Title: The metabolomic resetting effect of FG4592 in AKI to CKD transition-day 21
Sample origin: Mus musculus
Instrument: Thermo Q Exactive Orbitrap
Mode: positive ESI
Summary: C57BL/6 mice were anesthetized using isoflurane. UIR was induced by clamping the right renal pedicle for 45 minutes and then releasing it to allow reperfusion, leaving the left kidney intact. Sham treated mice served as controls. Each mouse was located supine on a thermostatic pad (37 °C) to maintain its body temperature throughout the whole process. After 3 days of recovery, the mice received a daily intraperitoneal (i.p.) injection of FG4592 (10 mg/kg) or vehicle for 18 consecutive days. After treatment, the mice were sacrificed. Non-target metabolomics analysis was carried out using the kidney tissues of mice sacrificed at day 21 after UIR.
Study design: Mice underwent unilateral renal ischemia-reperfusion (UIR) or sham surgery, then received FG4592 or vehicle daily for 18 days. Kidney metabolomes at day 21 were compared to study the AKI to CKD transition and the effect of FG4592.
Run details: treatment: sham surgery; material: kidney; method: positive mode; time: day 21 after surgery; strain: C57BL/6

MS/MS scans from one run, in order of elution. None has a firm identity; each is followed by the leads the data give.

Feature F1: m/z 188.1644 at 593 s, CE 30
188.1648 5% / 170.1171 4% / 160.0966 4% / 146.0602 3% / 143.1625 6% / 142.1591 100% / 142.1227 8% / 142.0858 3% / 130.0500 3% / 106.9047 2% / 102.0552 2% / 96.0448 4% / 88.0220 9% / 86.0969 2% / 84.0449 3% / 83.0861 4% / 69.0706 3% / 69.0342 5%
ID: Tentatively 2-Aminodecanoic acid, CCCCCCCCC(N)C(=O)O (C10H21NO2, [M+H]+). Class: Carboxylic acids and derivatives. Confidence 0.64.
Structure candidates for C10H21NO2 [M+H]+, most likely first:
- 2-Aminodecanoic acid, CCCCCCCCC(N)C(=O)O, p=0.64
- 2-amino-8-methylnonanoic acid, CC(C)CCCCCC(N)C(=O)O, p=0.03
- other, p=0.33
Peak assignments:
- 69.0342 C4H5O+
- 83.0861 C6H11+
- 142.1227 C8H16NO+ (loss of C2H6O)
- 142.1591 C9H20N+ (loss of CH2O2)
- 188.1648 C10H22NO2+ precursor

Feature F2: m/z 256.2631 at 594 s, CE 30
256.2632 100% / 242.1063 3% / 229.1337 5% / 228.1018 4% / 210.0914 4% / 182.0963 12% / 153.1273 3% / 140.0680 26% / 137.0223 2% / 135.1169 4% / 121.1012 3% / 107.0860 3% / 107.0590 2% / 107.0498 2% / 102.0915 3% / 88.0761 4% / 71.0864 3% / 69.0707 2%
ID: Tentative composition C16H34NO+.

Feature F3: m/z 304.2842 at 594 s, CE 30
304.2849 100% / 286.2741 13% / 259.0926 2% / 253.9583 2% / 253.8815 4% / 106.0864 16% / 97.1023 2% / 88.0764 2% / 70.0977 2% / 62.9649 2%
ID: Likely formula C17H37NO3 ([M+H]+, ion C17H38NO3+). Confidence 0.79.
Structure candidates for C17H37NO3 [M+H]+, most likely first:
- CCCCCCCCCCCC(O)CN(CCO)CCO (in silico), p=0.20
- other, p=0.80
Peak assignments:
- 88.0764 C4H10NO+
- 97.1023 C7H13+
- 106.0864 C4H12NO2+
- 286.2741 C17H36NO2+ (loss of H2O)
- 304.2849 C17H38NO3+ precursor

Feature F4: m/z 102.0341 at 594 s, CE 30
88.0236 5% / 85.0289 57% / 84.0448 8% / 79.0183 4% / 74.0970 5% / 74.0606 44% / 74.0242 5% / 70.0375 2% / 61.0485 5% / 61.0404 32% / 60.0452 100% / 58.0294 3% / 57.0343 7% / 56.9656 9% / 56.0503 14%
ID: Not annotated. The spectrum may be mixed.

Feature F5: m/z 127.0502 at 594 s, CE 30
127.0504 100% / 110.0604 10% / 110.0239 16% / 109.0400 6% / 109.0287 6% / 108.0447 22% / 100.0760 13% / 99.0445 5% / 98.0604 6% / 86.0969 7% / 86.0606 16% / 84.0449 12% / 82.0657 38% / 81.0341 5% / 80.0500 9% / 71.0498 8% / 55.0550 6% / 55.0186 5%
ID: Likely formula C5H6N2O2 ([M+H]+, ion C5H7N2O2+). The spectrum may be mixed.

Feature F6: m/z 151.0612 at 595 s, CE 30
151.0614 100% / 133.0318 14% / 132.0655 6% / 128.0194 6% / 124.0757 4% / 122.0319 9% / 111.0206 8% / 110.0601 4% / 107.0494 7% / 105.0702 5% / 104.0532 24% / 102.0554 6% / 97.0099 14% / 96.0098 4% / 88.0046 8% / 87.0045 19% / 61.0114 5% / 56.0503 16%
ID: Tentative composition C5H12NO2S+. What was isolated is the M+1 isotope of that ion. The spectrum may be mixed.

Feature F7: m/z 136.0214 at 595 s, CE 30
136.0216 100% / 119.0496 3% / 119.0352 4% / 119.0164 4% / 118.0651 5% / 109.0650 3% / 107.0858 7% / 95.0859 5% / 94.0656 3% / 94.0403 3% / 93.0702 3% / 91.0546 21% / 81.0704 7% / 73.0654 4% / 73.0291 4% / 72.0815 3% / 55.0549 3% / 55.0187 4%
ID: By mass alone: 73.0291 C3H5O2+. The spectrum may be mixed.

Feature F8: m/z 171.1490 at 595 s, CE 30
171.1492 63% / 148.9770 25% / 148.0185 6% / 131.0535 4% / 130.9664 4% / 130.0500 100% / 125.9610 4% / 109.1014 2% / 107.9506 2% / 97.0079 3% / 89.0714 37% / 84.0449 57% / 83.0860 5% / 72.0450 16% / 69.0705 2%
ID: Tentative composition C9H19N2O+.

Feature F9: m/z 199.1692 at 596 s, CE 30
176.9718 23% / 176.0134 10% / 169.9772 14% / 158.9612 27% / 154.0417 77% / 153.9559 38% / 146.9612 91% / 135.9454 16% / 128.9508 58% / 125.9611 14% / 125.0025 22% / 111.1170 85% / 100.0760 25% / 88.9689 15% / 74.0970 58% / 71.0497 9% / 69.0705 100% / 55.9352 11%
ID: Ion formula C12H23O2+; adduct and structure open. Much of the strong signal is not assigned to this ion.

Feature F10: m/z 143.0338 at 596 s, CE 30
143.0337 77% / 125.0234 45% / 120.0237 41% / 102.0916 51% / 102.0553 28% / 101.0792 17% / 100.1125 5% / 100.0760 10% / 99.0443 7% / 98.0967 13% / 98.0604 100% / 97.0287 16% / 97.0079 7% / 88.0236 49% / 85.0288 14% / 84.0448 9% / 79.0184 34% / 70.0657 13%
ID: Mass differences fit H2O to 125.0234, CH2O2 to 97.0287, CH2O2 + H2O to 79.0184. By mass alone: 125.0234 C6H5O3+, 99.0443 C5H7O2+, 97.0287 C5H5O2+, 85.0288 C4H5O2+, 79.0184 C5H3O+.

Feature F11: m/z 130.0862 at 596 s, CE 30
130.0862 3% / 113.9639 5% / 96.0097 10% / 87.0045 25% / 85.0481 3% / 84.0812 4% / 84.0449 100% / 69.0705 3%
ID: Likely formula C6H11NO2 ([M+H]+, ion C6H12NO2+). Confidence 0.82. The spectrum may be mixed.
Peak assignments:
- 84.0449 C4H6NO+ (loss of C2H6O)
- 130.0862 C6H12NO2+ precursor

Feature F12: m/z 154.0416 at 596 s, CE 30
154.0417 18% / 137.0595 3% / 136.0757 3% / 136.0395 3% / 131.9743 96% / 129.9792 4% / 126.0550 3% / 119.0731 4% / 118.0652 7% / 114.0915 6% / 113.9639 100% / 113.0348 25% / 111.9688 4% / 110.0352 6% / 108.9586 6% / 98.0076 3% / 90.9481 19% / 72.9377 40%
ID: By mass alone: 118.0652 C8H8N+. The spectrum may be mixed.

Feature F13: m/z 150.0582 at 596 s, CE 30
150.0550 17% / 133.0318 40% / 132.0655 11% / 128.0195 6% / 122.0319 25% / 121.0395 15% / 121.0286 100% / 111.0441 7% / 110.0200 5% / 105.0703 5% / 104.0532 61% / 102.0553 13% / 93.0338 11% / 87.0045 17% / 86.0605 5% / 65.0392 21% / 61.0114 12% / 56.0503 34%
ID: Mass differences fit NH3 to 133.0318, CH2O2 to 104.0532. By mass alone: 102.0553 C4H8NO2+, 86.0605 C4H8NO+. The spectrum may be mixed.

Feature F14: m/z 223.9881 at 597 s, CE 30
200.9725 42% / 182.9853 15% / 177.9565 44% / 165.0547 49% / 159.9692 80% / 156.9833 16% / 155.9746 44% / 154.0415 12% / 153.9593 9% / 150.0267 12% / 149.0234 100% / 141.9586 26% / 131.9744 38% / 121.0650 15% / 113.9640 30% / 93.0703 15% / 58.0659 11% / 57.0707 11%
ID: Unknown. The spectrum may be mixed.

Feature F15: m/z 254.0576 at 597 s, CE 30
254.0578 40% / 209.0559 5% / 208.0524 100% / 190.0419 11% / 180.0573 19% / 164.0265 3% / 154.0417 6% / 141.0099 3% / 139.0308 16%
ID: Tentative composition C12H13ClNO3+. Confidence 0.82.
Peak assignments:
- 139.0308 C8H8Cl+
- 154.0417 C8H9ClN+
- 180.0573 C10H11ClN+ (loss of C2H2O3)
- 190.0419 C11H9ClN+ (loss of CH2O2 + H2O)
- 208.0524 C11H11ClNO+ (loss of CH2O2)
- 254.0578 C12H13ClNO3+ precursor
